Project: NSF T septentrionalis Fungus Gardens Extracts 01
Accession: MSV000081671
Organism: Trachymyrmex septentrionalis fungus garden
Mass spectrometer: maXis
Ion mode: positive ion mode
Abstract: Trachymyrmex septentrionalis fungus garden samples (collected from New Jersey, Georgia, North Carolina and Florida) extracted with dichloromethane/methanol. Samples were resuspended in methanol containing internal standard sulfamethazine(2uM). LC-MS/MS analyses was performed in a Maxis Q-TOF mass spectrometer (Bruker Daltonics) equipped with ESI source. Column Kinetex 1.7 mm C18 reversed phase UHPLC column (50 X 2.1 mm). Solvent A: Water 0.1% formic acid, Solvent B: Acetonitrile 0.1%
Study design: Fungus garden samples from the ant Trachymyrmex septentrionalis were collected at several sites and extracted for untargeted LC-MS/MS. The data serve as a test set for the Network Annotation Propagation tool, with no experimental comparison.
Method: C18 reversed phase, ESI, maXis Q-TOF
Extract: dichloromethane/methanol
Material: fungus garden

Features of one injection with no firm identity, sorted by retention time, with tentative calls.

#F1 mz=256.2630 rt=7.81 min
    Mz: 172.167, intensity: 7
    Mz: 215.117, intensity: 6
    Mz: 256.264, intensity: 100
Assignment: Ion formula probably C16H34NO+. A better scan would help confirm this.

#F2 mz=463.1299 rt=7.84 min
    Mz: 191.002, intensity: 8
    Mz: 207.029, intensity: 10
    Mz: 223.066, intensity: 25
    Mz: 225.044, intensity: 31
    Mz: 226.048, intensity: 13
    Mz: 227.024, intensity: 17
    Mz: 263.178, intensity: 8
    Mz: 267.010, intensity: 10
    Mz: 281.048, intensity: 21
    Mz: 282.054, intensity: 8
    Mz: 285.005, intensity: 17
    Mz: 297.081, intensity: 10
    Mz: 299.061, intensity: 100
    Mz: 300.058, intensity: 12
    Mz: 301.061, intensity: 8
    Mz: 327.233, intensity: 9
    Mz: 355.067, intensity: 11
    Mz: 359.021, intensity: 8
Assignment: No confident formula. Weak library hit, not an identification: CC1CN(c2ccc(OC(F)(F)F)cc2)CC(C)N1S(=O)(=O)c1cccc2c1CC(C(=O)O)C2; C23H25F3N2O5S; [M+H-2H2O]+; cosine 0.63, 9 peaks.

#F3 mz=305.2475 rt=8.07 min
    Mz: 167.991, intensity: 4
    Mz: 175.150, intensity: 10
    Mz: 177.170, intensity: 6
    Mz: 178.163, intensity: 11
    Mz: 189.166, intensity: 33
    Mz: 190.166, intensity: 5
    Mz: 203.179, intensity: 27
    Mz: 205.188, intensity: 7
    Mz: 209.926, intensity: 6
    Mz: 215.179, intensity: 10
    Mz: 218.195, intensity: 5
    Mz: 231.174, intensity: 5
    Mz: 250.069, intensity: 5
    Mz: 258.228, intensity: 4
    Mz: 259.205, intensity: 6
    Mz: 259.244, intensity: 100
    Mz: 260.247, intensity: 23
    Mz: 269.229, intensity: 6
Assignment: Composition C20H33O2+; not identified further. A better scan would help confirm this.

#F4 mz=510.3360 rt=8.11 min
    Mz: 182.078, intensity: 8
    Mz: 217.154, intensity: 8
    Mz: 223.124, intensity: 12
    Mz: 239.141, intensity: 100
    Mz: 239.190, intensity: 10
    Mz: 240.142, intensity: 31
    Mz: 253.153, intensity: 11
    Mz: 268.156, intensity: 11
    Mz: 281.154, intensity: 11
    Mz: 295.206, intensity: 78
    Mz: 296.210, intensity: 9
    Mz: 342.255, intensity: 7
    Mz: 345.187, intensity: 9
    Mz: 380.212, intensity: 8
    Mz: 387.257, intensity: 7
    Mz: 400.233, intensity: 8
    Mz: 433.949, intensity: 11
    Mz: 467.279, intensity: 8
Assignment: Ion formula probably C35H44NO2+. A better scan would help confirm this.

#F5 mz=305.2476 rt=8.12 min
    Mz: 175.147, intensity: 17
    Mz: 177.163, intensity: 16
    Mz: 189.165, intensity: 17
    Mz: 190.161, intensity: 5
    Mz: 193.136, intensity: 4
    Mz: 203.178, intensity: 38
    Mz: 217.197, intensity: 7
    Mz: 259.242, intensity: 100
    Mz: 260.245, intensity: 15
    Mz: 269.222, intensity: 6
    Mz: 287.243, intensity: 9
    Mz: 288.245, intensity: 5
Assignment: Composition C20H33O2+; not identified further. A better scan would help confirm this.
Peak formulas, by exact mass: m/z 175.147 C13H19+ | m/z 177.163 C13H21+ | m/z 203.178 C15H23+ | m/z 259.242 C19H31+ (CH2O2 lost)
Chance of each structure for C20H32O2 [M+H]+: 12% 8(14)-Abietenic acid, CC(C)C1C=C2CCC3C(C)(C(=O)O)CCCC3(C)C2CC1 | 6% 8-Abietenic acid, CC(C)C1CCC2=C(CCC3C(C)(C(=O)O)CCCC23C)C1 | 4% CCC1(C)C=C2CCC3C(C)(C(=O)O)CCCC3(C)C2CC1 | 78% none of these

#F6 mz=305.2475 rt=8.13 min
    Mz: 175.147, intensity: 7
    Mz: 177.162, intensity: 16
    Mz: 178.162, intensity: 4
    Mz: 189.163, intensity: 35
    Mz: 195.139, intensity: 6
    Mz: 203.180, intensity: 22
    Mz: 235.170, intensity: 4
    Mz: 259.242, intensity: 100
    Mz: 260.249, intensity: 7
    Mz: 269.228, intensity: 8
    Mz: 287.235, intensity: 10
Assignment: Ion C20H33O2+, likely [M+H]+ of C20H32O2; structure open. A better scan would help confirm this.
Peak formulas, by exact mass: m/z 175.147 C13H19+ | m/z 189.163 C14H21+ | m/z 203.180 C15H23+ | m/z 259.242 C19H31+ (CH2O2 lost)

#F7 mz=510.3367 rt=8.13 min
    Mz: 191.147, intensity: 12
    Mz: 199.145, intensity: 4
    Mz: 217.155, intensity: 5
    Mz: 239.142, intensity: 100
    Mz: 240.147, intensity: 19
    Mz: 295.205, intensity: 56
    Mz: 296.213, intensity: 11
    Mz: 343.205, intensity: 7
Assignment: Ion C35H44NO2+, likely [M+NH4]+ of C35H40O2; structure open.
Peak formulas, by exact mass: m/z 239.142 C17H19O+ | m/z 295.205 C21H27O+ | m/z 296.213 C21H28O+• | m/z 343.205 C25H27O+

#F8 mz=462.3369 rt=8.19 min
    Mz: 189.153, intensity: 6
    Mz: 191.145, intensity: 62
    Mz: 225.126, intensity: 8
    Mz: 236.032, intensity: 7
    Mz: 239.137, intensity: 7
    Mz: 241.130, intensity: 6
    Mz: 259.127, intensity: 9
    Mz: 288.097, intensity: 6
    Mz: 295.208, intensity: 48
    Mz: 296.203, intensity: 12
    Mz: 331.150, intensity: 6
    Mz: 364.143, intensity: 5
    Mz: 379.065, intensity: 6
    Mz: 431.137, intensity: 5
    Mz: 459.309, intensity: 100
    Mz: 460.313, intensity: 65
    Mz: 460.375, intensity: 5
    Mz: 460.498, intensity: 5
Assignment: Ion formula probably C31H44NO2+. A better scan would help confirm this.

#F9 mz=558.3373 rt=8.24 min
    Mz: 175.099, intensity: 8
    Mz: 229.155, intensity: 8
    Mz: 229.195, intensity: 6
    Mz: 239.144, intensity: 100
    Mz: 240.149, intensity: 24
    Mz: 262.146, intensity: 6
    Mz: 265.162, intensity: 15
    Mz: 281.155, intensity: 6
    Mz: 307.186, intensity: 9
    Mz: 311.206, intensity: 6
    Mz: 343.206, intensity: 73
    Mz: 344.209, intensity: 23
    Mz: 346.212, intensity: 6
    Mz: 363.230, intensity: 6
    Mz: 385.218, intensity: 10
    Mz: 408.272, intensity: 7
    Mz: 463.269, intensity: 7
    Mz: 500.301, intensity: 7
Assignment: Ion formula probably C39H44NO2+.
Peak formulas, by exact mass: m/z 229.195 C17H25+ | m/z 239.144 C17H19O+ | m/z 281.155 C19H21O2+ | m/z 343.206 C25H27O+ | m/z 363.230 C25H31O2+

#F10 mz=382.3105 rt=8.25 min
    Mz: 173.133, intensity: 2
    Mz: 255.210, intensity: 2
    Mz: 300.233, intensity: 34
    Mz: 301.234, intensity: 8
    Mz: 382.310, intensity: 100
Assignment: [M+H]+ of C26H39NO; a weak lead is CC(C)c1ccc2c(c1)CCC1C(C)(C(=O)NC3CCCCC3)CCCC21C or something close to it. Likely class: Prenol lipids.
Peak formulas, by exact mass: m/z 173.133 C13H17+ | m/z 255.210 C19H27+ | m/z 300.233 C20H30NO+ (C6H10 lost) | m/z 382.310 C26H40NO+ (precursor)
Chance of each structure for C26H39NO [M+H]+: 42% CC(C)c1ccc2c(c1)CCC1C(C)(C(=O)NC3CCCCC3)CCCC21C | 17% C=C1CC23CCC4C(C)(C(=O)NC5CCCCC5)CCCC4(C)C2=CCC1C3 | 41% none of these

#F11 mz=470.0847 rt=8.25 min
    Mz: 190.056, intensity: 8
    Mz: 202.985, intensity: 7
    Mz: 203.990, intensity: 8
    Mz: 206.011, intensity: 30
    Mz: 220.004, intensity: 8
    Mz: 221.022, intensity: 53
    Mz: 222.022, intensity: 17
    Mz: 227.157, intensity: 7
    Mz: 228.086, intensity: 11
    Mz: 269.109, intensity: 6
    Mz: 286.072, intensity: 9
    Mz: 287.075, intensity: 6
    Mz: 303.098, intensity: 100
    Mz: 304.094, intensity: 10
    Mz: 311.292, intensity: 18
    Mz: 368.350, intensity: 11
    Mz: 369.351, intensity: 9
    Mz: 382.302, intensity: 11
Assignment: No confident formula. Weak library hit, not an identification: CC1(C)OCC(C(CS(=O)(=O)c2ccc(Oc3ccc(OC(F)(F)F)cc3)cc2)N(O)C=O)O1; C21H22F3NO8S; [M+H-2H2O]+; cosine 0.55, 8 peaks.

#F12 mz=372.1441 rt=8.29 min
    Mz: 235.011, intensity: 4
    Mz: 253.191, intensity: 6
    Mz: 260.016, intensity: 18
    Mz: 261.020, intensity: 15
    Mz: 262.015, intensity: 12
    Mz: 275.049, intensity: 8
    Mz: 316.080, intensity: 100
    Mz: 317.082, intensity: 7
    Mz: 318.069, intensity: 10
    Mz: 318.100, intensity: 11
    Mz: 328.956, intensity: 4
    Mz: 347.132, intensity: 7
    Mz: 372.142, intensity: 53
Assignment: Formula candidates: C20H22NO6+ 0.30. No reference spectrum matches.

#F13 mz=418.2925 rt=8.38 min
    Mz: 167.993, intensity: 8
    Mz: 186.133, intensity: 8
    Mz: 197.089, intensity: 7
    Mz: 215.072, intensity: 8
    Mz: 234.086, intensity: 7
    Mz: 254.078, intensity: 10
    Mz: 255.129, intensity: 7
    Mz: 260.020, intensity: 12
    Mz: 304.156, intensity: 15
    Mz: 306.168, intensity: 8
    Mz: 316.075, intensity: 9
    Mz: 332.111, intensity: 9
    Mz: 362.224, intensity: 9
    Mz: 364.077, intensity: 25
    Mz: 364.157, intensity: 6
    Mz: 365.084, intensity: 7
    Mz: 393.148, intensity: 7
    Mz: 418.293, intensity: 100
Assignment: Ion formula probably C25H40NO4+. A better scan would help confirm this.

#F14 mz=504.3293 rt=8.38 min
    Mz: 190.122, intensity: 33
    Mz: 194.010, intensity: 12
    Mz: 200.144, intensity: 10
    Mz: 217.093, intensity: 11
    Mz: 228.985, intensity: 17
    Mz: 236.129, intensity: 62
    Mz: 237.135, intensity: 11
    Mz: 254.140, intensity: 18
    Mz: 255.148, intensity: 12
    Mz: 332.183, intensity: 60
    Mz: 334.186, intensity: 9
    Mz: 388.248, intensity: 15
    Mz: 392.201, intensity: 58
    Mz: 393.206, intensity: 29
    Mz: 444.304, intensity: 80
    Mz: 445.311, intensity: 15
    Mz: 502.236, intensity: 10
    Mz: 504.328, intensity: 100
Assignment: Composition C27H47NNaO6+; not identified further. A better scan would help confirm this.

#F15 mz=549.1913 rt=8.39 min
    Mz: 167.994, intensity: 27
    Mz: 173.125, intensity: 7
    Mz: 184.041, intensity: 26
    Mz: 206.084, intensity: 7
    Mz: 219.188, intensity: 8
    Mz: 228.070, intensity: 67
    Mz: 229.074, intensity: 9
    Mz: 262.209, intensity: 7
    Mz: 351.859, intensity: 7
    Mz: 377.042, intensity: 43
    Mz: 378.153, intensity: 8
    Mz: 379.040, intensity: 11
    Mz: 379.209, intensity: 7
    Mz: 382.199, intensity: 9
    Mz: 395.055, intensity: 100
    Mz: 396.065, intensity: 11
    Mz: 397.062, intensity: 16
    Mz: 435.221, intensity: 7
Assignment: Ion formula probably C27H37N2O4S3+.
Peak formulas, by exact mass: m/z 167.994 C7H6NS2+ | m/z 228.070 C13H12N2S+• | m/z 378.153 C23H24NO2S+ | m/z 395.055 C17H19N2O3S3+
